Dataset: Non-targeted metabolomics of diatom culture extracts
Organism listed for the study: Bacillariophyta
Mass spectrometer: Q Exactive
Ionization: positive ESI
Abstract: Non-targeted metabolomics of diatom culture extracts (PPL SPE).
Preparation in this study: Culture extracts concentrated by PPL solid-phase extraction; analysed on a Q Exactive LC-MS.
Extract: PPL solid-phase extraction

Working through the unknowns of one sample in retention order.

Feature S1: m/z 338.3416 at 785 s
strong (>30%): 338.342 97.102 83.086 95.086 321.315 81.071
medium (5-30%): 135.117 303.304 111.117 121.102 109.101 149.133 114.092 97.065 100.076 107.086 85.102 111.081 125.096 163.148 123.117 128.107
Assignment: Ion C22H44NO+, likely [M+H]+ of C22H43NO; structure open. Class: Fatty Acyls. Confidence 0.98.
Annotated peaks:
81.071 = C6H9+
83.086 = C6H11+
85.102 = C6H13+
95.086 = C7H11+
97.065 = C6H9O+
97.102 = C7H13+
100.076 = C5H10NO+
107.086 = C8H11+
109.101 = C8H13+
111.081 = C7H11O+
111.117 = C8H15+
114.092 = C6H12NO+
123.117 = C9H15+
125.096 = C8H13O+
128.107 = C7H14NO+
135.117 = C10H15+
149.133 = C11H17+
163.148 = C12H19+
303.304 = C22H39+
321.315 = C22H41O+
338.342 = C22H44NO+ (precursor)

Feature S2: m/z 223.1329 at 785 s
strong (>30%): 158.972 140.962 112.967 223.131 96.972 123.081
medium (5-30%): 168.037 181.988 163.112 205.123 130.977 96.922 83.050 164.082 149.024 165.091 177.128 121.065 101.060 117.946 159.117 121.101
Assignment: Tentative composition C13H19O3+. Much of the strong signal is not assigned to this ion.

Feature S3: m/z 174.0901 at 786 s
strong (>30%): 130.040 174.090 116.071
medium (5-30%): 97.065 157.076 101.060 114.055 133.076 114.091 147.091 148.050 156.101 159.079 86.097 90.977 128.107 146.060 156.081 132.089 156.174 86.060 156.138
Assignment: Small ions: 156.081 C11H10N+, 133.076 C8H9N2+, 101.060 C5H9O2+, 97.065 C6H9O+, 86.097 C5H12N+, 86.060 C4H8NO+.

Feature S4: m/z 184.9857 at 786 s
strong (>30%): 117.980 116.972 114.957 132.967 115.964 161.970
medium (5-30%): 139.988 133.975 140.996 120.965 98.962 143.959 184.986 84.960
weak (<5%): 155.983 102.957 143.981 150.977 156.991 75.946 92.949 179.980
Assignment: Likely inorganic or metal-containing ion. Confidence 0.80.

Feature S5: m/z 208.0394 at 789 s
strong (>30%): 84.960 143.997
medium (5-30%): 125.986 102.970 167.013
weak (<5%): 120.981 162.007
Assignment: Reads as calcium adduct ion (CaC7H10N3O2+). Confidence 0.80.

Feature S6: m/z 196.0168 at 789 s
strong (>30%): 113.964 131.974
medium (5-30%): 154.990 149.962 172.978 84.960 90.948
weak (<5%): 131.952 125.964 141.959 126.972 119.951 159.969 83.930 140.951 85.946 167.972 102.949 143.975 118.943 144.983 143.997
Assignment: Likely inorganic or metal-containing ion. Confidence 0.80.

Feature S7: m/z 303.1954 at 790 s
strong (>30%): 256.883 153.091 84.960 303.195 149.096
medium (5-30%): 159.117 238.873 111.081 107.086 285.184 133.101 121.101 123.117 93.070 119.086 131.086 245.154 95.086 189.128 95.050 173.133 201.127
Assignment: Composition C19H27O3+; not identified further. Confidence 1.00.
Annotated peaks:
93.070 = C7H9+
95.050 = C6H7O+
95.086 = C7H11+
107.086 = C8H11+
111.081 = C7H11O+
119.086 = C9H11+
123.117 = C9H15+
131.086 = C10H11+
153.091 = C9H13O2+
159.117 = C12H15+
173.133 = C13H17+
189.128 = C13H17O+
201.127 = C14H17O+
245.154 = C16H21O2+
285.184 = C19H25O2+
303.195 = C19H27O3+ (precursor)

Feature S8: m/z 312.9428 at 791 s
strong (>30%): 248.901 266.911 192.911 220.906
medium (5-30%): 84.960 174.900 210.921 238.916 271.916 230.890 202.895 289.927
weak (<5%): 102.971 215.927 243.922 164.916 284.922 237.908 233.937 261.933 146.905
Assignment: Likely inorganic or metal-containing ion. Confidence 0.80.

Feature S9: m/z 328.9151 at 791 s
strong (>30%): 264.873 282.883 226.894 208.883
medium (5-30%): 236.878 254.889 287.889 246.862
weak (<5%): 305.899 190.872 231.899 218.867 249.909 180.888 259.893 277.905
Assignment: Likely inorganic or metal-containing ion. Confidence 0.80.

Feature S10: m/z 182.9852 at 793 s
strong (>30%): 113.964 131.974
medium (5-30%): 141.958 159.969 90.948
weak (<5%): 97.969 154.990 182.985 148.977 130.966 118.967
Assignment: Likely inorganic or metal-containing ion. Confidence 0.80.

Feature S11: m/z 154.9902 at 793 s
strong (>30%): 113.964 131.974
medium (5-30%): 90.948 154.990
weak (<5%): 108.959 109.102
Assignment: Likely inorganic or metal-containing ion. Confidence 0.80.

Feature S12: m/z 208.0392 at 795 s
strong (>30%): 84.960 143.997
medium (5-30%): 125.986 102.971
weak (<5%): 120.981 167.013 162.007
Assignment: Reads as calcium adduct ion (CaC7H10N3O2+). Confidence 0.80.

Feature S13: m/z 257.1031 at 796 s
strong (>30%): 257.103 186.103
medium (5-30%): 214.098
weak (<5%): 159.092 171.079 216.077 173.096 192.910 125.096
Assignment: Tentatively Lumiflavin, Cc1cc2nc3c(O)nc(=O)nc-3n(C)c2cc1C (C13H12N4O2, [M+H]+). Class: Pteridines and derivatives. Confidence 0.55.
Chance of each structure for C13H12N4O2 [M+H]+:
Lumiflavin, Cc1cc2nc3c(O)nc(=O)nc-3n(C)c2cc1C: 0.55
not listed: 0.45
Annotated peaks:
159.092 = C10H11N2+
186.103 = C11H12N3+
214.098 = C12H12N3O+
257.103 = C13H13N4O2+ (precursor)

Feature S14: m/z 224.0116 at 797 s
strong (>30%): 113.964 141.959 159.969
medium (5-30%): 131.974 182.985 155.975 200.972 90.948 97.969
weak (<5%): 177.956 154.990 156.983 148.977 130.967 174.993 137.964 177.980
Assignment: Likely inorganic or metal-containing ion. Confidence 0.80.

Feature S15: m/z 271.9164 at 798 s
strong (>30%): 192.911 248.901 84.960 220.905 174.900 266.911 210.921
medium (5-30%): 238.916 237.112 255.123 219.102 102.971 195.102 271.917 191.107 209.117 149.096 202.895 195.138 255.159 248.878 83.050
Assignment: Likely inorganic or metal-containing ion. Confidence 0.80.

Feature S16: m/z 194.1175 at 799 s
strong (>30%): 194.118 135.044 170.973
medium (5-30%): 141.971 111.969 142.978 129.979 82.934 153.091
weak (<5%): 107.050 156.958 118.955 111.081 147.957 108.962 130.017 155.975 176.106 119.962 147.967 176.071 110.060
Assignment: Composition C11H16NO2+; not identified further. A better scan would help confirm this.

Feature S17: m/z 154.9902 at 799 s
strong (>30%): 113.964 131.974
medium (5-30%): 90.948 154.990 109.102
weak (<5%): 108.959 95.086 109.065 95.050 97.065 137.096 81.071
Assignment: Reads as iron adduct ion (FeC4H7N2O+). Confidence 0.92.

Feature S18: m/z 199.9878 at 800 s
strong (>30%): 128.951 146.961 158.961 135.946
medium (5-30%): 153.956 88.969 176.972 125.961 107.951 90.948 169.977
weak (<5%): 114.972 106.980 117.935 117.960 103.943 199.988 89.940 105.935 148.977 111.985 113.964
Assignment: Likely inorganic or metal-containing ion. Confidence 0.80.

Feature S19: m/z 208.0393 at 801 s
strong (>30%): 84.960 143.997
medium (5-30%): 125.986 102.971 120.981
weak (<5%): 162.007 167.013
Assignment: Reads as calcium adduct ion (CaC7H10N3O2+). Confidence 0.80.

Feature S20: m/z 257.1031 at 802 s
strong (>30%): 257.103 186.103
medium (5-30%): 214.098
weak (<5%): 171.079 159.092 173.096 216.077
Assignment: Tentatively Lumiflavin, Cc1cc2nc3c(O)nc(=O)nc-3n(C)c2cc1C (C13H12N4O2, [M+H]+). Class: Pteridines and derivatives. Confidence 0.55.
Chance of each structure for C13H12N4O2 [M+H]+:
Lumiflavin, Cc1cc2nc3c(O)nc(=O)nc-3n(C)c2cc1C: 0.55
not listed: 0.45
Annotated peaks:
186.103 = C11H12N3+
214.098 = C12H12N3O+
257.103 = C13H13N4O2+ (precursor)

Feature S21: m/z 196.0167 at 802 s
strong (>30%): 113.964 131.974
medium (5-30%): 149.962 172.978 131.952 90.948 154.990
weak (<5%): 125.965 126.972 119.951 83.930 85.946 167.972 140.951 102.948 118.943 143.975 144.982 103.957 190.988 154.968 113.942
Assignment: Likely inorganic or metal-containing ion. Confidence 0.80.

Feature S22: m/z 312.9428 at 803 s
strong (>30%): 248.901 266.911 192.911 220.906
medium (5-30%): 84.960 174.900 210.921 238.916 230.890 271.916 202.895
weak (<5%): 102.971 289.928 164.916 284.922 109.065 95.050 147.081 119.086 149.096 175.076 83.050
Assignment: Likely inorganic or metal-containing ion. Confidence 0.80.
